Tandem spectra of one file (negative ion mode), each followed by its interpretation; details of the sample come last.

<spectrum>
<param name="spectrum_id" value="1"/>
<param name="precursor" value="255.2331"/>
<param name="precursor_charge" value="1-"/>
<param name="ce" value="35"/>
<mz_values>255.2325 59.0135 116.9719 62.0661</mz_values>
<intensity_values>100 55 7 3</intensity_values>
<annotation>"precursor" "C2H3O2-" "" ""</annotation>
</spectrum>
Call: C16H31O2-; most likely C16H32O2 as [M-H]-. No structure assigned. Elutes at 452 s.
Possible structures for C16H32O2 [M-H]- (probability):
  tetradecan-2-yl acetate, CCCCCCCCCCCCC(C)OC(C)=O 0.05
  Tetradecyl acetate, CCCCCCCCCCCCCCOC(C)=O 0.04
  tetradecan-6-yl acetate, CCCCCCCCC(CCCCC)OC(C)=O 0.04
  tetradecan-7-yl acetate, CCCCCCCC(CCCCCC)OC(C)=O 0.04
  other 0.83

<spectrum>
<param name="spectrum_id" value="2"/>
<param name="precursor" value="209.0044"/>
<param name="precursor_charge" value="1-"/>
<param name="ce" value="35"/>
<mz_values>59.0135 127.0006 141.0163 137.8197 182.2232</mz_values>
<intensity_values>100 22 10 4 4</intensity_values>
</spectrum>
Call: Reads as salt cluster ion (C5H7O6Na2-). Elutes at 452 s.

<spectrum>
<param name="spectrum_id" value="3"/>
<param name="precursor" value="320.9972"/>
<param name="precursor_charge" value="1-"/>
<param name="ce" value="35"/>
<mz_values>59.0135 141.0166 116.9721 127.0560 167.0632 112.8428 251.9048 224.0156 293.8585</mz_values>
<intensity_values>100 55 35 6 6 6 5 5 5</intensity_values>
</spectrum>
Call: Reads as salt cluster ion (C8H12O8Na2K-). Elutes at 453 s.

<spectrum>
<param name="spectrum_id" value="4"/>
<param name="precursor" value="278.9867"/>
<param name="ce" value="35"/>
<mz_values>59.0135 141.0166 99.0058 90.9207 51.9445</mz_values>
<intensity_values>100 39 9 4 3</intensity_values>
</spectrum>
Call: Reads as salt cluster ion (C4H10O9PNa2-). Elutes at 453 s.

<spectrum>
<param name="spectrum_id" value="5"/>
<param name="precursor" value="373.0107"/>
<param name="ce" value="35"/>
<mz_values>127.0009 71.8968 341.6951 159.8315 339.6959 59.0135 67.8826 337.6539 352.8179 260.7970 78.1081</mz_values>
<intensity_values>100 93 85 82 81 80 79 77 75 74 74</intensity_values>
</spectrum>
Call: Likely inorganic or metal-containing ion. Elutes at 453 s.

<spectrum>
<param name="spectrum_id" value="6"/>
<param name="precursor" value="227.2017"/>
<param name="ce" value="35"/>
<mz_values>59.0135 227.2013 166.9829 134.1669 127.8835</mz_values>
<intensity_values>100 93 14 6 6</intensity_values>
<annotation>"C2H3O2-" "precursor" "" "" ""</annotation>
</spectrum>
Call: C14H27O2-; most likely C14H28O2 as [M-H]-. No structure assigned. Elutes at 453 s.
Possible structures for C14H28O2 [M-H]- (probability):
  Dodecyl acetate, CCCCCCCCCCCCOC(C)=O 0.25
  dodecan-6-yl acetate, CCCCCCC(CCCCC)OC(C)=O 0.03
  other 0.72

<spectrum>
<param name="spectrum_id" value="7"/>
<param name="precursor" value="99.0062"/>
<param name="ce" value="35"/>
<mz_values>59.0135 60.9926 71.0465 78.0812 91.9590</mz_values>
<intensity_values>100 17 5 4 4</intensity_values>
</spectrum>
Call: Reads as salt cluster ion (C2H4O3Na-). This scan alone may not settle the call. Elutes at 454 s.

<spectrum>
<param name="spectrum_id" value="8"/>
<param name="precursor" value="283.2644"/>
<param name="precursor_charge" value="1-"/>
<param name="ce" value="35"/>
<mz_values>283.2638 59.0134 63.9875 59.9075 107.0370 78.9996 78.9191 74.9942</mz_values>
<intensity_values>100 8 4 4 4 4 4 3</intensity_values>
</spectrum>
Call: Composition C18H35O2-; not identified further. Elutes at 454 s.

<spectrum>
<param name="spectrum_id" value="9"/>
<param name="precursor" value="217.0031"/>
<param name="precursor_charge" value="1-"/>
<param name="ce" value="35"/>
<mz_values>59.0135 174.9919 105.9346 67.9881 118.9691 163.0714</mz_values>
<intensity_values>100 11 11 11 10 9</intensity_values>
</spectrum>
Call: Mass differences fit C2H2O to 174.9919. Elutes at 455 s.

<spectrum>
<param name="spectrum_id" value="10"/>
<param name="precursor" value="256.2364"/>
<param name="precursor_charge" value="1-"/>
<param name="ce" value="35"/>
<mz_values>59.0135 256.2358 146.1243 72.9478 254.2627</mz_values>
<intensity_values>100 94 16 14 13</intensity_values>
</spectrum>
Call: C16H31O2-; most likely C16H32O2 as [M-H]-. No structure assigned. What was isolated is the M+1 isotope of that ion. Elutes at 455 s.

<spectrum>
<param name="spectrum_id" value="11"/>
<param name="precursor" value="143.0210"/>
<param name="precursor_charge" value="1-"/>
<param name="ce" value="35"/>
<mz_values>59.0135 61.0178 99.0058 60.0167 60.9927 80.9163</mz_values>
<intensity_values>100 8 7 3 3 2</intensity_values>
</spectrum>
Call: Best ion formula, uncertain: C3H3N4O3-. The spectrum may be mixed. Elutes at 456 s.

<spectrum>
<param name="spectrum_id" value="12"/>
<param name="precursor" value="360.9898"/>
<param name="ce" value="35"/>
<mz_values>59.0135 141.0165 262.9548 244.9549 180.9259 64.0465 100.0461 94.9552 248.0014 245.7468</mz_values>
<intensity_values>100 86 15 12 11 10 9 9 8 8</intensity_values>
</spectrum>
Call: Reads as salt cluster ion (C6H13O11PNa3-). The spectrum may be mixed. Elutes at 456 s.

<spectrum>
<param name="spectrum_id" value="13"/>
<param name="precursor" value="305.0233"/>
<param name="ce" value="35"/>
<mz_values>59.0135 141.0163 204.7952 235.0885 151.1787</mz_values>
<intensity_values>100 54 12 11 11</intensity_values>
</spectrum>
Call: Reads as salt cluster ion (C8H12O8Na3-). This scan alone may not settle the call. Elutes at 456 s.

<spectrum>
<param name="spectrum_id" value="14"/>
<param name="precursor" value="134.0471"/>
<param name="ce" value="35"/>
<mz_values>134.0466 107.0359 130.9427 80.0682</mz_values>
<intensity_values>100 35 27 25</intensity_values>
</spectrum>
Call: Composition C5H4N5-; not identified further. This scan alone may not settle the call. Elutes at 456 s.

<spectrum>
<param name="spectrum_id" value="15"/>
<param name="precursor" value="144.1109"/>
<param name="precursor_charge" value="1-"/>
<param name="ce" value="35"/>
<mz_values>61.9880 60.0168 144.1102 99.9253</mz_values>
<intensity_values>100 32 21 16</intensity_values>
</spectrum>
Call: Best ion formula, uncertain: C8H15O2-. What was isolated is the M+1 isotope of that ion. Elutes at 457 s.

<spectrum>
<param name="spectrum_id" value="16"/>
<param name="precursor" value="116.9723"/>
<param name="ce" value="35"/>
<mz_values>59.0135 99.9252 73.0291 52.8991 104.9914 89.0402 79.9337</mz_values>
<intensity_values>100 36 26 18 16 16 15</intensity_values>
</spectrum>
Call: Not annotated. Elutes at 457 s.

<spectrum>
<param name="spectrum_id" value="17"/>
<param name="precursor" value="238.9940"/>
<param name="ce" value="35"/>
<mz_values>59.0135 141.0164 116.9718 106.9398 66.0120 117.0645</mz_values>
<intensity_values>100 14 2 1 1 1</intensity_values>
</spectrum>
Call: Reads as salt cluster ion (C4H9O8PNa-). The spectrum may be mixed. Elutes at 458 s.

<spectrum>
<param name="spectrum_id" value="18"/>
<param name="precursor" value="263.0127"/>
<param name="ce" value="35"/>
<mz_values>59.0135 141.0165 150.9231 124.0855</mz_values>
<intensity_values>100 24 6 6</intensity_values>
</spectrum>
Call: Reads as salt cluster ion (C6H10O7Na3-). This scan alone may not settle the call. The spectrum may be mixed. Elutes at 458 s.

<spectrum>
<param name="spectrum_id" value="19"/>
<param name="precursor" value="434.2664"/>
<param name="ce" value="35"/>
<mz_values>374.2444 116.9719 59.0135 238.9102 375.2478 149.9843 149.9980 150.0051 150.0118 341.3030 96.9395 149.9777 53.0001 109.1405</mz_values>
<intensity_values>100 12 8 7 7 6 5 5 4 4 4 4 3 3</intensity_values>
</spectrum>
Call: Mass differences fit C2H4O2 to 374.2444. Elutes at 459 s.

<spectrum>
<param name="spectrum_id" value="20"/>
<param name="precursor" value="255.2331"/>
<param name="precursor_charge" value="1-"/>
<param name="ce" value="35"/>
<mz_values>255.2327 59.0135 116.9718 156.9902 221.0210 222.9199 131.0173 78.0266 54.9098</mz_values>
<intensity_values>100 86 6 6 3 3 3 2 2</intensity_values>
<annotation>"precursor" "C2H3O2-" "" "" "" "" "" "" ""</annotation>
</spectrum>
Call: C16H31O2-; most likely C16H32O2 as [M-H]-. No structure assigned. This scan alone may not settle the call. Elutes at 459 s.
Possible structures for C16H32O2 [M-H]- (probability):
  Tetradecyl acetate, CCCCCCCCCCCCCCOC(C)=O 0.09
  tetradecan-2-yl acetate, CCCCCCCCCCCCC(C)OC(C)=O 0.03
  other 0.88

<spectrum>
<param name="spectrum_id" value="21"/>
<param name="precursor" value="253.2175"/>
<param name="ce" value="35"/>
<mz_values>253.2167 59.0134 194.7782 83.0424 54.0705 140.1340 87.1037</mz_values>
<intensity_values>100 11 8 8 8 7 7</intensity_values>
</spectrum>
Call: Best ion formula, uncertain: C16H29O2-. Elutes at 459 s.

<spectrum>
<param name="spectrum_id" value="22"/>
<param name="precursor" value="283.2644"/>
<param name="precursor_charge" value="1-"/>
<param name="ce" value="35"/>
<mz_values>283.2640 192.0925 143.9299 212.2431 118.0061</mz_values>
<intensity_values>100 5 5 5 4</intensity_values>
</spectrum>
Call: Composition C18H35O2-; not identified further. This scan alone may not settle the call. Elutes at 459 s.

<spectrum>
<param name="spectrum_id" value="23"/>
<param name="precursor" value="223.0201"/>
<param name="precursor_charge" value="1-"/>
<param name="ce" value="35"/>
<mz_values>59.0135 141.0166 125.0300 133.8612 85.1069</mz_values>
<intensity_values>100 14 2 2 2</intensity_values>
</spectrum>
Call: Reads as salt cluster ion (C6H9O6Na2-). This scan alone may not settle the call. Elutes at 459 s.

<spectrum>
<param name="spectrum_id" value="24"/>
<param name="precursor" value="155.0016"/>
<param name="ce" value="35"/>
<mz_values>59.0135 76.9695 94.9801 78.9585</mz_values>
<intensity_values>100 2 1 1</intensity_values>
<annotation>"C2H3O2- (loss of CH4O3S)" "" "" ""</annotation>
</spectrum>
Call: Best ion formula, uncertain: C3H7O5S-. This spectrum alone may not be enough to confirm it. Elutes at 460 s.
Possible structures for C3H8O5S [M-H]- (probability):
  LLQ, O=S(=O)(O)CC(O)CO 0.45
  2,2-dihydroxypropane-1-sulfonic acid, CC(O)(O)CS(=O)(=O)O 0.03
  other 0.52

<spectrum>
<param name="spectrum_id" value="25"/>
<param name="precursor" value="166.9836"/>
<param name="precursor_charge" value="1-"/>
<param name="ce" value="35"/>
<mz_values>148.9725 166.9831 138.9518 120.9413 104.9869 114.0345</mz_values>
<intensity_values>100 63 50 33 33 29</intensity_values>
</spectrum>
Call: Likely inorganic or metal-containing ion. Elutes at 460 s.

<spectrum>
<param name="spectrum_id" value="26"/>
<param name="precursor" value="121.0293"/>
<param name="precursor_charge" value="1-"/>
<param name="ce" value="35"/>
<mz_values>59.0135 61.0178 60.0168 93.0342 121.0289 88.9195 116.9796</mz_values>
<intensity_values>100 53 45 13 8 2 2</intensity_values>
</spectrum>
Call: C7H5O2-; most likely C7H6O2 as [M-H]-. No structure assigned. Elutes at 460 s.

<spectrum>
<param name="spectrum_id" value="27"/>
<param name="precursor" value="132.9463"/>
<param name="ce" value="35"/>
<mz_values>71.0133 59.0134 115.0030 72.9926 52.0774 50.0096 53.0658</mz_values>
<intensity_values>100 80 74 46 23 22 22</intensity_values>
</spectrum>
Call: Unknown. The spectrum may be mixed. Elutes at 460 s.

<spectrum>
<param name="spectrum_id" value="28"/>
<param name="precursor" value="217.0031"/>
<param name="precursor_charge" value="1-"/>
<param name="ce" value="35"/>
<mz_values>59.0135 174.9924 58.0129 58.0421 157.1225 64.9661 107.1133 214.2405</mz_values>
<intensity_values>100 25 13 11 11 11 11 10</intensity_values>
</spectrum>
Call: Tentative formulas, best first: C4H11O6P2-, score 0.24. Mass differences fit C2H2O to 174.9924. Elutes at 460 s.

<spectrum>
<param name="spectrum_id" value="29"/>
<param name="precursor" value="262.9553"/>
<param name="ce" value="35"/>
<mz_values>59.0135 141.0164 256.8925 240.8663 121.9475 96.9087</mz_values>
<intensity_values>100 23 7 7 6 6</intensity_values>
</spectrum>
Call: Reads as salt cluster ion (C4H6O8ClNa2-). This scan alone may not settle the call. Elutes at 460 s.

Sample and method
Organism or sample type: Vibrio cholerae
Instrument: Thermo Fusion Orbitrap
Method: hilic neg
Strain: N16961 background
Material: bacterial cells
Sample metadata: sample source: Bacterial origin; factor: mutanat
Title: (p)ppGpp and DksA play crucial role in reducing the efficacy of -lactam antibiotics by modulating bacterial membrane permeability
